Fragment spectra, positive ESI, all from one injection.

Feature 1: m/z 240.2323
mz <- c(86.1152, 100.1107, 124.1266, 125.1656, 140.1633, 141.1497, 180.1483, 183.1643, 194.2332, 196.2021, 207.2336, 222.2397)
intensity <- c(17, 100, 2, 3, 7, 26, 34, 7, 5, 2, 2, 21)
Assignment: Tentative composition C15H30NO+. A better scan would help confirm this. It comes off at 27.3 min.

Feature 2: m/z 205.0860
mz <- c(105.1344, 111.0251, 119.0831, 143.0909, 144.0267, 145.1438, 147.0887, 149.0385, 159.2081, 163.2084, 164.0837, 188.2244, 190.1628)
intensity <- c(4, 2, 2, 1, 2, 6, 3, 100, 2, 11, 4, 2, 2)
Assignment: The ion is C12H13O3+. It comes off at 27.3 min.

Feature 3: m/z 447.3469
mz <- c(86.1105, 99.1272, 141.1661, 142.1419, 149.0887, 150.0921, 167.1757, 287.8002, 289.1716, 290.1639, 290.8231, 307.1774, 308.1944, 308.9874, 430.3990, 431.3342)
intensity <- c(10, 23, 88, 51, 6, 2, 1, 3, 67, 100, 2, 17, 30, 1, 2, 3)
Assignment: Tentative composition C28H47O4+. A better scan would help confirm this. Much of the strong signal is not assigned to this ion. It comes off at 27.4 min.

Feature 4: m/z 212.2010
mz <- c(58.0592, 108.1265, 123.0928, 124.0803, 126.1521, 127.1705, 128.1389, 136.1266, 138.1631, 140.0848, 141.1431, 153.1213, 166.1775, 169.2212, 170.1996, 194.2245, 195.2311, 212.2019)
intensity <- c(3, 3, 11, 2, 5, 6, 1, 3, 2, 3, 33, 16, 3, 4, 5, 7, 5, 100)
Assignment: Tentative composition C13H26NO+. A better scan would help confirm this. It comes off at 27.4 min.

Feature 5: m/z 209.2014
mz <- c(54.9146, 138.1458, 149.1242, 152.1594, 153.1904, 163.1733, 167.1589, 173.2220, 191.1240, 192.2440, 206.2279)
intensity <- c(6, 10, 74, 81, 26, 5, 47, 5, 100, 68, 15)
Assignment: The ion is C13H25N2+. A better scan would help confirm this. It comes off at 27.4 min.

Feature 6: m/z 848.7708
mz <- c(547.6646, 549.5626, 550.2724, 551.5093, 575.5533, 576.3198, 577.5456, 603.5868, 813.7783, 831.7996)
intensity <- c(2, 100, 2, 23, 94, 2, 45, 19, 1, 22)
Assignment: Tentative composition C53H102NO6+. It comes off at 27.5 min.

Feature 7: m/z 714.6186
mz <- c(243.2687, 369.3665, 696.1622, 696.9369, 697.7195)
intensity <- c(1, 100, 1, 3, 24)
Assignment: Tentative composition C49H80NO2+. A better scan would help confirm this. Much of the strong signal is not assigned to this ion. It comes off at 27.7 min.

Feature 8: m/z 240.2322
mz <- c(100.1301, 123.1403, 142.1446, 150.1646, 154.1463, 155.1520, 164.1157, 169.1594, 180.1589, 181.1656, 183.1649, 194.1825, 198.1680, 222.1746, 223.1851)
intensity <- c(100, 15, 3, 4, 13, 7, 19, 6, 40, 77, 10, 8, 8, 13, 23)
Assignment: Tentative composition C15H30NO+. A better scan would help confirm this. It comes off at 27.9 min.

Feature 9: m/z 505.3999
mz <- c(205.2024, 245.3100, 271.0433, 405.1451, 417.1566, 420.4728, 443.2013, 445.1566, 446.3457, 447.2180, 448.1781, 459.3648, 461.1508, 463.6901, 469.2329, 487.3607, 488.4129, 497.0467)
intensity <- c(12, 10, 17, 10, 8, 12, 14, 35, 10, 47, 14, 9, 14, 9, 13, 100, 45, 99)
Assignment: Tentative composition C30H53N2O4+. A better scan would help confirm this. It comes off at 28.0 min.

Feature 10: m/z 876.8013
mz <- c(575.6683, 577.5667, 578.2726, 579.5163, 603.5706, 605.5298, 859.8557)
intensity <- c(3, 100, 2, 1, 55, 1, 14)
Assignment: Tentative composition C55H106NO6+. It comes off at 28.0 min.

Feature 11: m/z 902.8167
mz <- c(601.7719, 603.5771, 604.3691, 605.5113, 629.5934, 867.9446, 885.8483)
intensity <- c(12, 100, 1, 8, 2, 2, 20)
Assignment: Tentative composition C57H108NO6+. It comes off at 28.0 min.

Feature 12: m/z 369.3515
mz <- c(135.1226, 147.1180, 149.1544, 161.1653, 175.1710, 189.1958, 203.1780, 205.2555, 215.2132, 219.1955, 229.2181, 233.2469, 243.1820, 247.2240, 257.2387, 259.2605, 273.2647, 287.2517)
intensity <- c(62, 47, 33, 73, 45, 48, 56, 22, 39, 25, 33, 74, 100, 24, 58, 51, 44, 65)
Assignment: Tentative composition C27H45+. A better scan would help confirm this. Much of the strong signal is not assigned to this ion. It comes off at 28.0 min.

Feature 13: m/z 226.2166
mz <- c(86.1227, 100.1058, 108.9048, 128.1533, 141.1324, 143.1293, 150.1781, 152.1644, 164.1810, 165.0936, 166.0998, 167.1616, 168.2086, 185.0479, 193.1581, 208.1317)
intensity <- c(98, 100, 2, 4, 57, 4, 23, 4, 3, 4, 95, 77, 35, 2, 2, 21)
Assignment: Tentative composition C14H28NO+. A better scan would help confirm this. Much of the strong signal is not assigned to this ion. It comes off at 28.1 min.

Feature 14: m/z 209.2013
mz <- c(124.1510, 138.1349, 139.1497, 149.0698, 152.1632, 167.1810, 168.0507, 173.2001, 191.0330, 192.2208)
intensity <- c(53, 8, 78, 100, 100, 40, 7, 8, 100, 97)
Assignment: The ion is C13H25N2+. A better scan would help confirm this. It comes off at 28.1 min.

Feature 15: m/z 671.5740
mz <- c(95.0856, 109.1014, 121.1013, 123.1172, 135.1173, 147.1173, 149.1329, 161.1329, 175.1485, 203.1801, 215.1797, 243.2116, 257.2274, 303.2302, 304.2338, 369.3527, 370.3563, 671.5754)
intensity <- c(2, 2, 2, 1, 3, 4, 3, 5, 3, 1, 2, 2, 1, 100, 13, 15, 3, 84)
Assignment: Tentatively the lipid CE 18:2 (C45H76O2, [M+Na]+). It comes off at 28.3 min.
Assigned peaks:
- 147.1173 C11H15+
- 161.1329 C12H17+
- 303.2302 C18H32NaO2+
- 369.3527 C27H45+
- 671.5754 C45H76NaO2+ precursor

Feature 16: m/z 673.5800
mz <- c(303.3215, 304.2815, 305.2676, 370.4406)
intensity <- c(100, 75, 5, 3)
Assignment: Tentative composition C45H76NaO2+. The selected precursor is its M+2 isotope peak. It comes off at 28.3 min.

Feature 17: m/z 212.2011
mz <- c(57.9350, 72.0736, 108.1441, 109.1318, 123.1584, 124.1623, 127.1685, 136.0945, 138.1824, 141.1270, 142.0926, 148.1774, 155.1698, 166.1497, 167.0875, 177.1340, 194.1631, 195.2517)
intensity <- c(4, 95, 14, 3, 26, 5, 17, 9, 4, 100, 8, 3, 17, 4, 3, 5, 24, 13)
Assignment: Tentative composition C13H26NO+. It comes off at 28.4 min.

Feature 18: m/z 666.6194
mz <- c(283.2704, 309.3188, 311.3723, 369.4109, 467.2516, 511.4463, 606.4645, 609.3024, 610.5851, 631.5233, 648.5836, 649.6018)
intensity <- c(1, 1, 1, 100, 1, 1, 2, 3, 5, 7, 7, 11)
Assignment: Tentative composition C45H80NO2+. A better scan would help confirm this. It comes off at 28.4 min.

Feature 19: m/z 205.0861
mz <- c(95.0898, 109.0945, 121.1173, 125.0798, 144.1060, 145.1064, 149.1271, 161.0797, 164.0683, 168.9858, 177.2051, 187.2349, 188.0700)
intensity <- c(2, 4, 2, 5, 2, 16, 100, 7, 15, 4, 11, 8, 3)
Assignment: The ion is C12H13O3+. A better scan would help confirm this. Much of the strong signal is not assigned to this ion. It comes off at 28.7 min.

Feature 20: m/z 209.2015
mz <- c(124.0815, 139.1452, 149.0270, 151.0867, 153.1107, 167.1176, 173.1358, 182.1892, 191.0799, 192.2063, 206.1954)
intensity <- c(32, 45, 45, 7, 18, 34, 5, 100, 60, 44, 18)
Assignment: Tentative composition C13H25N2+. A better scan would help confirm this. It comes off at 28.8 min.

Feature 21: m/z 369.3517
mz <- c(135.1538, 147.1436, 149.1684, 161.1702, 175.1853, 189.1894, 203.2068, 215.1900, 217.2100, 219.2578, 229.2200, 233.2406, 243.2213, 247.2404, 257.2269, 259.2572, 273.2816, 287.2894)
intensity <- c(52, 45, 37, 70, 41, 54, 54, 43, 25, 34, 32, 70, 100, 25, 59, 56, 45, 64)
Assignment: The ion is C27H45+. A better scan would help confirm this. Much of the strong signal is not assigned to this ion. It comes off at 28.9 min.

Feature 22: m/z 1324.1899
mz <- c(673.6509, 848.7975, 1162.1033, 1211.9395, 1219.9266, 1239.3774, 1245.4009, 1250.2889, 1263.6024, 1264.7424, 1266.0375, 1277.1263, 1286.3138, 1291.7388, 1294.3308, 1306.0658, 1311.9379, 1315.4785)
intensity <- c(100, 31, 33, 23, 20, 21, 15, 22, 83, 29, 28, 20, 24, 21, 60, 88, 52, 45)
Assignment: The ion is C90H156NaO4+. Another ion of the same compound would help confirm this. It comes off at 29.0 min.

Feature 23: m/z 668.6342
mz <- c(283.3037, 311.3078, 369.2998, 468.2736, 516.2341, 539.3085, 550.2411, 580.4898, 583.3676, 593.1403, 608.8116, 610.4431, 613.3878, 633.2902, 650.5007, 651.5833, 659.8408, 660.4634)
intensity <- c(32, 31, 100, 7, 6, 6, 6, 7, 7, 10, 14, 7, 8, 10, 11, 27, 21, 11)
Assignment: The ion is C45H82NO2+. A better scan would help confirm this. It comes off at 29.0 min.

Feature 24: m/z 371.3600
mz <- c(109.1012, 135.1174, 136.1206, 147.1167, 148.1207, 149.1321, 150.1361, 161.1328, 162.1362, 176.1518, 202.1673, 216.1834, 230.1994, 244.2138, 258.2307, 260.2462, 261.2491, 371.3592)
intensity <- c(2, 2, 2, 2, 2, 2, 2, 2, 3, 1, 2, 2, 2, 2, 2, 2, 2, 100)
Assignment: By mass alone: 161.1328 C12H17+, 147.1167 C11H15+, 135.1174 C10H15+, 109.1012 C8H13+. It comes off at 29.0 min.

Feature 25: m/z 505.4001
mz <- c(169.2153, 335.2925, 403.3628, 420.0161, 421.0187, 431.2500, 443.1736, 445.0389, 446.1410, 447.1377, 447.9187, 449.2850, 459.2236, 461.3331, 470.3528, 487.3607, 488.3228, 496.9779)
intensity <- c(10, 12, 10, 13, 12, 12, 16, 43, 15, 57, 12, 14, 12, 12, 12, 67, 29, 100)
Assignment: Tentative composition C30H53N2O4+. A better scan would help confirm this. It comes off at 29.1 min.

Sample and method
Mass spectrometer: LTQ Velos ETD
This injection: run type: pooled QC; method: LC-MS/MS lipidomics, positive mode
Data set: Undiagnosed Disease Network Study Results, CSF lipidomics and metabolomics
